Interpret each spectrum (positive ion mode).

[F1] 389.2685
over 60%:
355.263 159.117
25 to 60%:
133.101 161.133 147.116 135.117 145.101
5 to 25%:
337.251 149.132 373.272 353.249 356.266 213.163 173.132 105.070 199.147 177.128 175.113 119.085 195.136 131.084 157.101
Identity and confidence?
The ion is C24H37O4+. Class: Steroids and steroid derivatives. Estimated probability 0.99. RT = 4.9 min.
Peak formulas, by exact mass: 105.070 C8H9+ | 119.085 C9H11+ | 133.101 C10H13+ | 135.117 C10H15+ | 145.101 C11H13+ | 147.116 C11H15+ | 149.132 C11H17+ | 157.101 C12H13+ | 159.117 C12H15+ | 161.133 C12H17+ | 173.132 C13H17+ | 177.128 C12H17O+ | 199.147 C15H19+ | 213.163 C16H21+

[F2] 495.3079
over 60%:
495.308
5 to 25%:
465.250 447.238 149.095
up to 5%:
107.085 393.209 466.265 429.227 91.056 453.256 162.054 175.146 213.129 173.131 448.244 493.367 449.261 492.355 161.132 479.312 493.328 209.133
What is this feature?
The ion is C29H44NaO5+. Another ion of the same compound would help confirm this. RT = 5.2 min

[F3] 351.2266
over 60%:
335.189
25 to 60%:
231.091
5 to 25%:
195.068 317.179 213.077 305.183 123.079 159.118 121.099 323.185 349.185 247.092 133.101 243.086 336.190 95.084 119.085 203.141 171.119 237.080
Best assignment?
Low-mass fragments fit 133.101 C10H13+, 119.085 C9H11+. RT = 5.5 min

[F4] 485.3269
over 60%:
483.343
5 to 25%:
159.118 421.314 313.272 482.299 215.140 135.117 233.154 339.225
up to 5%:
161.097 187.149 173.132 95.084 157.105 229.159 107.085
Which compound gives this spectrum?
Ion formula probably C30H45O5+. Some main peaks are unassigned, so the spectrum may be mixed. RT = 6.5 min

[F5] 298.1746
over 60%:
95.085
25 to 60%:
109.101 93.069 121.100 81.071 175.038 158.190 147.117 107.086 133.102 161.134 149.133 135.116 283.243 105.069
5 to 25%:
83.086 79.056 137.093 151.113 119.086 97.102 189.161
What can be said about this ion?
Low-mass fragments fit 135.116 C10H15+, 109.101 C8H13+, 105.069 C8H9+, 95.085 C7H11+, 83.086 C6H11+. RT = 6.6 min

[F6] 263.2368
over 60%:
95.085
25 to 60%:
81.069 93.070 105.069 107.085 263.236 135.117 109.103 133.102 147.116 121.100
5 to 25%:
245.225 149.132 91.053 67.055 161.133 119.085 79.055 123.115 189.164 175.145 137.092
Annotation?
The ion is C18H31O+. Class: Fatty Acyls. Estimated probability 1.00. RT = 6.6 min.
Peak formulas, by exact mass: 79.055 C6H7+ | 81.069 C6H9+ | 91.053 C7H7+ | 93.070 C7H9+ | 95.085 C7H11+ | 105.069 C8H9+ | 107.085 C8H11+ | 119.085 C9H11+ | 121.100 C9H13+ | 133.102 C10H13+ | 135.117 C10H15+ | 147.116 C11H15+ | 149.132 C11H17+ | 161.133 C12H17+ | 189.164 C14H21+ (C4H10O lost) | 263.236 precursor

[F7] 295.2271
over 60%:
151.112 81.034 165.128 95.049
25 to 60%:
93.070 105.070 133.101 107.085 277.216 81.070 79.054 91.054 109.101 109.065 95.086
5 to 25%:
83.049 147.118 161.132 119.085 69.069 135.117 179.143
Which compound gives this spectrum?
Probably FA 18:3;O, C18H30O3, as [M+H]+. Estimated probability 0.70. RT = 6.7 min.
Peak formulas, by exact mass: 69.069 C5H9+ | 79.054 C6H7+ | 81.034 C5H5O+ | 81.070 C6H9+ | 83.049 C5H7O+ | 91.054 C7H7+ | 93.070 C7H9+ | 95.049 C6H7O+ | 95.086 C7H11+ | 105.070 C8H9+ | 107.085 C8H11+ | 109.065 C7H9O+ | 109.101 C8H13+ | 119.085 C9H11+ | 133.101 C10H13+ | 135.117 C10H15+ | 151.112 C10H15O+ | 161.132 C12H17+ | 165.128 C11H17O+ | 179.143 C12H19O+ | 277.216 C18H29O2+ (H2O lost)

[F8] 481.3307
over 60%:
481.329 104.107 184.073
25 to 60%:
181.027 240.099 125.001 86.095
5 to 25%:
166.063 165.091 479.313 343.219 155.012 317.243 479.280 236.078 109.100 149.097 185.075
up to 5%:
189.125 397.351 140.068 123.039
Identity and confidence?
Low-mass fragments fit 109.100 C8H13+, 104.107 C5H14NO+. RT = 6.8 min

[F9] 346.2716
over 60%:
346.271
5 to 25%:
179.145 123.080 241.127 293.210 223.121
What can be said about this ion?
The ion is C20H37NNaO2+. Another ion of the same compound would help confirm this. RT = 7.1 min

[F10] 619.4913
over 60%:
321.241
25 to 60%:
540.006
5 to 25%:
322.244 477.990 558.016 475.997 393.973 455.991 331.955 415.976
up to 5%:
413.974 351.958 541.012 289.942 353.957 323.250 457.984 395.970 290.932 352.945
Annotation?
The ion is C36H68NaO6+. Some main peaks are unassigned, so the spectrum may be mixed. RT = 7.2 min

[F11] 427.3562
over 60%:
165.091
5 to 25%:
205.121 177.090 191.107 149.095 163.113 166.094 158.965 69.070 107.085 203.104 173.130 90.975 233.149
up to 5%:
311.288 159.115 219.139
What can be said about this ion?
Ion formula probably C29H47O2+. A better scan would help confirm this. Estimated probability 0.66. RT = 8.1 min.
Peak formulas, by exact mass: 69.070 C5H9+ | 107.085 C8H11+ | 165.091 C10H13O2+ | 191.107 C12H15O2+

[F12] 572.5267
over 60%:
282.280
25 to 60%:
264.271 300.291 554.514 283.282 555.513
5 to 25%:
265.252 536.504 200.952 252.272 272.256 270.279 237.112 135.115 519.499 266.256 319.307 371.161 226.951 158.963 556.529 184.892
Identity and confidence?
The ion is C34H70NO5+. RT = 9.9 min

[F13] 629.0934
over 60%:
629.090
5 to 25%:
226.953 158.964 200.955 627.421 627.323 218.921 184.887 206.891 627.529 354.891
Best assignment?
Likely inorganic or metal-containing ion. Estimated probability 0.65. RT = 10.1 min

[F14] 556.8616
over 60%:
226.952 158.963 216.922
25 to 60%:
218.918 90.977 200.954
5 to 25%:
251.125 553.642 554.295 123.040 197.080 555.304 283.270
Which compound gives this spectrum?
Likely inorganic or metal-containing ion. Estimated probability 0.80. RT = 12.0 min

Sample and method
Sample origin: Mus musculus
MS platform: maXis
Study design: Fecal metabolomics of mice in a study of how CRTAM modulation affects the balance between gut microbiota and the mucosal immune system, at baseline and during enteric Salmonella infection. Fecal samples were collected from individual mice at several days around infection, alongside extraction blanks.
Material: feces
Treatment: Salmonella infection
Time: day 10
Extract: 50% methanol
Sex: female
Health: healthy
Method: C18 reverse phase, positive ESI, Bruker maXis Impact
Title: SEED - Mouse Fecal Samples
Accession: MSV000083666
